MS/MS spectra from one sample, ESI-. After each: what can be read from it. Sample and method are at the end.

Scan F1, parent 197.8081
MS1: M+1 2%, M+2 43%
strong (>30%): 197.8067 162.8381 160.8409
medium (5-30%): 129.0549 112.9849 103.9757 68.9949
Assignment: Reads as inorganic or metal-containing ion. This scan alone may not settle the call. Confidence 0.77. RT 562 s. Energy setting: 35.

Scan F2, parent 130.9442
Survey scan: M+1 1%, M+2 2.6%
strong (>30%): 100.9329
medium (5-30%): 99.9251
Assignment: Reads as inorganic or metal-containing ion. Confidence 0.80. RT 563 s. Energy setting: 35.

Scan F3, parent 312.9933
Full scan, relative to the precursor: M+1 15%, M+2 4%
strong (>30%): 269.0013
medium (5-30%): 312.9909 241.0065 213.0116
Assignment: Ion C14H5N2O5S-, likely [M-H]- of C14H6N2O5S; structure open. Confidence 0.72. RT 564 s. Energy setting: 35.

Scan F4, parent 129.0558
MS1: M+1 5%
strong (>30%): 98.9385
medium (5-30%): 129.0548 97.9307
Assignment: Ion formula probably C6H9O3-. This scan alone may not settle the call. Much of the strong signal is not assigned to this ion. RT 564 s. Energy setting: 35.

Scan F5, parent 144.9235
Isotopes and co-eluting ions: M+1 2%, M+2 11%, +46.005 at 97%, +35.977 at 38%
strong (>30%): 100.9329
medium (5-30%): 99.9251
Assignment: Reads as inorganic or metal-containing ion. Confidence 0.80. RT 564 s. Energy setting: 35.

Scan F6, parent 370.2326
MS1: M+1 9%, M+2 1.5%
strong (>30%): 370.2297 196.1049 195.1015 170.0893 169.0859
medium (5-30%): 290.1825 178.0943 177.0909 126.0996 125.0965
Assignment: [M-H]- of C20H34O6; best candidate, uncertain: TXB2, CCCCCC(O)C=CC1OC(O)CC(O)C1CC=CCCCC(=O)O. What was isolated is the M+1 isotope of that ion. Confidence 0.57. RT 565 s. Energy setting: 35.

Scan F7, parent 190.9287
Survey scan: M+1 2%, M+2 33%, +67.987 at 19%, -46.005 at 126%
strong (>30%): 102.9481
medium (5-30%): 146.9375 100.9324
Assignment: Reads as inorganic or metal-containing ion. Confidence 0.80. RT 566 s. Energy setting: 35.

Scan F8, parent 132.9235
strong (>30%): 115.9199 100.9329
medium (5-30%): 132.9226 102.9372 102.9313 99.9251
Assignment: Reads as inorganic or metal-containing ion. Confidence 0.80. RT 566 s. Energy setting: 35.

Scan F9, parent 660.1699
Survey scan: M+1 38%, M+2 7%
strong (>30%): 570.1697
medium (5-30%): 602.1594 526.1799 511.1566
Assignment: Formula candidates: C27H35NO16P- (score 0.39, explains 100%). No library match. RT 566 s. Energy setting: 35.

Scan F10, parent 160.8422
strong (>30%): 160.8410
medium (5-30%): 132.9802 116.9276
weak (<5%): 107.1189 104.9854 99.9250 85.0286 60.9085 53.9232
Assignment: Reads as inorganic or metal-containing ion. Confidence 0.80. RT 567 s. Energy setting: 35.

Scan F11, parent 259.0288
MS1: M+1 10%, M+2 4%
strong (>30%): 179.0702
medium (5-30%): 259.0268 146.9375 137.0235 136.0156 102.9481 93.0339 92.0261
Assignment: Likely propyl 4-hydroxybenzoate sulfate, CCCOC(=O)c1ccc(OS(=O)(=O)O)cc1 (C10H12O6S, [M-H]-). Class: Benzene and substituted derivatives. Confidence 0.76. RT 567 s. Energy setting: 35.
Structure candidates for C10H12O6S [M-H]-, most likely first: propyl 4-hydroxybenzoate sulfate, CCCOC(=O)c1ccc(OS(=O)(=O)O)cc1, p=76% | none of these, p=24%
Fragment ions: 92.0261 = C6H4O-• | 93.0339 = C6H5O- | 137.0235 = C7H5O3- | 179.0702 = C10H11O3- (piece *Oc1ccc(C(=O)OCCC)cc1) | 259.0268 = precursor

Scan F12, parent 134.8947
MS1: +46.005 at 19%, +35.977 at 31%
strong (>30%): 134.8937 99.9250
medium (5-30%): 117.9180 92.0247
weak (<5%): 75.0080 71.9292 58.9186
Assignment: Reads as inorganic or metal-containing ion. Confidence 0.80. RT 567 s. Energy setting: 35.

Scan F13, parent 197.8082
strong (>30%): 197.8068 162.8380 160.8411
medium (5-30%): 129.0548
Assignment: Reads as inorganic or metal-containing ion. This scan alone may not settle the call. Confidence 0.78. RT 567 s. Energy setting: 35.

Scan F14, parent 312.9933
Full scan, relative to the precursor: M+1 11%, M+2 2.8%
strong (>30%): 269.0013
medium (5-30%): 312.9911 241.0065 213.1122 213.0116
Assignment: Ion C14H5N2O5S-, likely [M-H]- of C14H6N2O5S; structure open. Confidence 0.72. RT 568 s. Energy setting: 35.

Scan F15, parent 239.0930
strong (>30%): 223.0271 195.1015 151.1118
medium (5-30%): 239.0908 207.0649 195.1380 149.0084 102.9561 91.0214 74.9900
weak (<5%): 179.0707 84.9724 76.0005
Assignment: Ion formula C12H15O5-; adduct and structure open. This scan alone may not settle the call. Much of the strong signal is not assigned to this ion. The spectrum may be mixed. RT 569 s. Energy setting: 35.

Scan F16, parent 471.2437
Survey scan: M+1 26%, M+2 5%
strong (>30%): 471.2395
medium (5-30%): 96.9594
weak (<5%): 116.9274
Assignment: Ion formula probably C24H39O7S-. Class: Steroids and steroid derivatives. Confidence 0.81. RT 569 s. Energy setting: 35.
Structure candidates for C24H40O7S [M-H]-, most likely first: CC(CCCOS(=O)(=O)O)C1CCCC2C1C(O)CC1C2C(O)CC2CC(=O)CCC21C, p=8% | CC(CCC(=O)O)C1CCC2C3CCC4CC(O)(OS(=O)(=O)O)CCC4(C)C3CCC12C, p=6% | Chenodeoxycholic acid sulfate, CC(CCC(=O)O)C1CCC2C3C(OS(=O)(=O)O)CC4CC(O)CCC4(C)C3CCC12C, p=5% | Ursodeoxycholic acid 3-sulfate, CC(CCC(=O)O)C1CCC2C3C(O)CC4CC(OS(=O)(=O)O)CCC4(C)C3CCC12C, p=5% | 3-Ketopetromyzonol sulfate, CC(CCCOS(=O)(=O)O)C1CCC2C3C(O)CC4CC(=O)CCC4(C)C3CC(O)C12C, p=5% | none of these, p=71%
Fragment ions: 96.9594 = HO4S- | 471.2395 = precursor

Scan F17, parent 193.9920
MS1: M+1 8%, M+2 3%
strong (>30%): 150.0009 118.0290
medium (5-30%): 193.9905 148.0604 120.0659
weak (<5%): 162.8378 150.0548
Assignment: Ion formula probably C8H4NO3S-. Confidence 0.57. RT 569 s. Energy setting: 35.
Fragment ions: 118.0290 = C7H4NO- (CO2S lost) | 150.0009 = C7H4NOS- (CO2 lost) | 193.9905 = precursor

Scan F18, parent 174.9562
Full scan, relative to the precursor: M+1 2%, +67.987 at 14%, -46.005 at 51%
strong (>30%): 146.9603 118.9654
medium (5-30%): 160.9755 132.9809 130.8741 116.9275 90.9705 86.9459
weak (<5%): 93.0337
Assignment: Probably not a sample metabolite as such: calcium adduct ion, CaC3H3O6-. Confidence 0.89. RT 569 s. Energy setting: 35.

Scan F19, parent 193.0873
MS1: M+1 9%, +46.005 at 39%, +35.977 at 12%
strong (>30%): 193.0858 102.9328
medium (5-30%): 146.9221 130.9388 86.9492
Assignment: Ion formula probably C11H13O3-. Much of the strong signal is not assigned to this ion. RT 569 s. Energy setting: 35.

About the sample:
Species: Homo sapiens
MS platform: Thermo Fusion Tribrid Orbitrap
Clinical group: non-IBD control
Treatment: none (non-IBD control)
Material: colon biopsy
This injection: factor: Control; sample source: Biopsy; chromatography: Reversed phase; ACQUITY UPLC CSH C18 (100 x 1 mm, 1.7 um)
Project: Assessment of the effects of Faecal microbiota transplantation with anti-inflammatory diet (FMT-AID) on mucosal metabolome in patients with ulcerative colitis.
